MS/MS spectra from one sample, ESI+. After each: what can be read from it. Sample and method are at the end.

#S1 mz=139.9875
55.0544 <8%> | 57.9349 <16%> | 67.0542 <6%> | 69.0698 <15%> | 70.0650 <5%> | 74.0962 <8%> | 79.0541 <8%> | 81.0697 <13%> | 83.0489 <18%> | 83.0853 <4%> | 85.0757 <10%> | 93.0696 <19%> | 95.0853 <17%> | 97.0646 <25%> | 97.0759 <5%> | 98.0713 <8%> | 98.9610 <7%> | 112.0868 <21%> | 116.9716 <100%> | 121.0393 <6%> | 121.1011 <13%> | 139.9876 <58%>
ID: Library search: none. Formula: undetermined. Retention time: 8.5 min.

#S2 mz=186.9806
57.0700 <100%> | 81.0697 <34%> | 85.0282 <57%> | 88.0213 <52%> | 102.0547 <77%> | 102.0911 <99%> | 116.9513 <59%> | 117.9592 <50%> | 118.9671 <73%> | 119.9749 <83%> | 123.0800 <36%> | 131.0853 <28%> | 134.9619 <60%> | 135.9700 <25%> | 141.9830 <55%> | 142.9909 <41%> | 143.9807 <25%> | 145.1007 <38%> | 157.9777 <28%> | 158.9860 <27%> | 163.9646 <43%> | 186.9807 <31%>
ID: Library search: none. Formula: undetermined. Mass differences fit CO to 158.9860, CO2 to 142.9909. Retention time: 8.6 min.

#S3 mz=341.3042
55.0544 <6%> <C4H7+> | 57.0337 <15%> <C3H5O+> | 57.0700 <51%> <C4H9+> | 60.0445 <5%> | 67.0542 <9%> <C5H7+> | 69.0698 <14%> <C5H9+> | 71.0854 <42%> <C5H11+> | 81.0697 <18%> <C6H9+> | 83.0853 <16%> <C6H11+> | 85.1009 <28%> <C6H13+> | 89.0594 <4%> | 95.0853 <26%> <C7H11+> | 97.1009 <16%> <C7H13+> | 103.0751 <3%> <C5H11O2+> | 109.1009 <15%> <C8H13+> | 111.1165 <6%> <C8H15+> | 123.1164 <7%> <C9H15+> | 137.1321 <4%> <C10H17+> | 267.2677 <2%> <C18H35O+ (C3H6O2 lost)> | 285.2781 <4%> <C18H37O2+ (C3H4O lost)> | 298.2733 <3%> | 341.3043 <100%> <C21H41O3+ (precursor)>
ID: Probably MG 18:0, C21H42O4, as [M+H-H2O]+. Retention time: 8.5 min.

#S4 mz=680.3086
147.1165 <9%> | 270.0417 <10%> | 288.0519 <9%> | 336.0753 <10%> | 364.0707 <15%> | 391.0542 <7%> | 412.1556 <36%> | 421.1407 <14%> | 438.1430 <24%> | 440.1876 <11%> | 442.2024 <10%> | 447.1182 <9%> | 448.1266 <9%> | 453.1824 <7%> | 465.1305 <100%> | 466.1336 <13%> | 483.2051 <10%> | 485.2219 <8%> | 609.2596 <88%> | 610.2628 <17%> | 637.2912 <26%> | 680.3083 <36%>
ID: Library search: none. Formula: undetermined. Fragments with one fitting formula: 147.1165 C11H15+. Retention time: 8.6 min.

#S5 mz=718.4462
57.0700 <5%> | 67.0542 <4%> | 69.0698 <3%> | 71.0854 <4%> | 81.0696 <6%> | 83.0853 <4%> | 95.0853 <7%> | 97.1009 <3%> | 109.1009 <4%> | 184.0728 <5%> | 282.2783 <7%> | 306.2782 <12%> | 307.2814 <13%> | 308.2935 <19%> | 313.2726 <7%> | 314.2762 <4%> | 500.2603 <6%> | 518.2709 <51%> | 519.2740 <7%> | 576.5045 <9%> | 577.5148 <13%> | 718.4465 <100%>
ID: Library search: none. Formula: undetermined. Fragments with one fitting formula: 109.1009 C8H13+, 97.1009 C7H13+, 95.0853 C7H11+, 83.0853 C6H11+, 81.0696 C6H9+, 71.0854 C5H11+, 69.0698 C5H9+, 67.0542 C5H7+, 57.0700 C4H9+. Retention time: 8.6 min.

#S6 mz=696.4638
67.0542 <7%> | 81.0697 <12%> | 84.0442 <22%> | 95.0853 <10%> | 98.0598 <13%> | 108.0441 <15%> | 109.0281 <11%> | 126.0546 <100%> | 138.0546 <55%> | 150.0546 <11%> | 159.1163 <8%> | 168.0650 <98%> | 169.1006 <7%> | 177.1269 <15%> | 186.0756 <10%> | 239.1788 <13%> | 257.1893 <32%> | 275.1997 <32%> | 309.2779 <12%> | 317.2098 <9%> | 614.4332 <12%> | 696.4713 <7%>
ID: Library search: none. Formula: undetermined. Fragments with one fitting formula: 169.1006 C13H13+, 168.0650 C8H10NO3+, 159.1163 C12H15+, 138.0546 C7H8NO2+, 126.0546 C6H8NO2+, 109.0281 C6H5O2+, 108.0441 C6H6NO+, 98.0598 C5H8NO+, 95.0853 C7H11+, 84.0442 C4H6NO+, 81.0697 C6H9+, 67.0542 C5H7+. Retention time: 8.6 min.

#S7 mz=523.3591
57.0700 <2%> <C4H9+> | 67.0542 <2%> <C5H7+> | 69.0698 <1%> <C5H9+> | 71.0854 <2%> <C5H11+> | 81.0697 <3%> <C6H9+> | 83.0852 <1%> <C6H11+> | 85.1010 <1%> <C6H13+> | 93.0696 <1%> <C7H9+> | 95.0853 <3%> <C7H11+> | 97.1009 <1%> <C7H13+> | 107.0852 <1%> <C8H11+> | 109.1009 <2%> <C8H13+> | 121.1010 <1%> | 123.1167 <1%> <C9H15+> | 125.0957 <1%> <C8H13O+> | 135.1165 <1%> <C10H15+> | 184.0730 <2%> <C9H12O4+•> | 211.0935 <14%> <C9H16NaO4+> | 267.1197 <4%> <C12H20NaO5+> | 307.2621 <1%> <C20H35O2+> | 313.2727 <4%> <C19H37O3+> | 523.3596 <100%> <C28H52NaO7+ (precursor)>
ID: Ion formula probably C28H52NaO7+. Retention time: 8.6 min.

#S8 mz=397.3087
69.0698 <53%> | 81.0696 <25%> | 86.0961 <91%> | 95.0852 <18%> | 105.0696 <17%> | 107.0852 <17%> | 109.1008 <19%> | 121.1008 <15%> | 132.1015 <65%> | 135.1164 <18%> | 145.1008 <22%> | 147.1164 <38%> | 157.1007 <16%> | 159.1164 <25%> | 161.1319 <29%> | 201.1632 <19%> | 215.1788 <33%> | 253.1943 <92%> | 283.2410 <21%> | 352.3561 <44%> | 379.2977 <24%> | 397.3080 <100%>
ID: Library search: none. Formula: undetermined. Mass differences fit H2O to 379.2977. Fragments with one fitting formula: 161.1319 C12H17+, 159.1164 C12H15+, 157.1007 C12H13+, 147.1164 C11H15+, 145.1008 C11H13+, 135.1164 C10H15+, 132.1015 C6H14NO2+, 109.1008 C8H13+, 107.0852 C8H11+, 105.0696 C8H9+, 95.0852 C7H11+, 86.0961 C5H12N+, 81.0696 C6H9+, 69.0698 C5H9+. Retention time: 8.6 min.

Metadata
Species: Alternaria
MS platform: Q Exactive
This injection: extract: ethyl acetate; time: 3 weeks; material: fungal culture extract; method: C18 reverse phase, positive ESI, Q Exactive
Title: Chemical and Genetic Fungal Diversity
Tags: LCMS, ALTERNARIA
MassIVE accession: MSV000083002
